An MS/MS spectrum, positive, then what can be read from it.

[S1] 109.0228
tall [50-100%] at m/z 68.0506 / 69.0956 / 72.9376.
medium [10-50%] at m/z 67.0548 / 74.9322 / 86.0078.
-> Likely inorganic or metal-containing ion. This scan alone may not settle the call. Elutes at 11.7 min.

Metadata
Source: Mus musculus
Acquired on: Q Exactive
Preparation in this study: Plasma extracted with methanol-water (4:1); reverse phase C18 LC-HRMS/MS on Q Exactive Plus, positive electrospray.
Material: blood plasma
Extract: methanol-water (4:1)
Method: C18 positive, Q Exactive Plus
Health: healthy
Strain: C57Bl/6j
Treatment: prebiotic
Data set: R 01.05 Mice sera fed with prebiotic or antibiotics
Tags: C57Bl/6, Mice, plasma
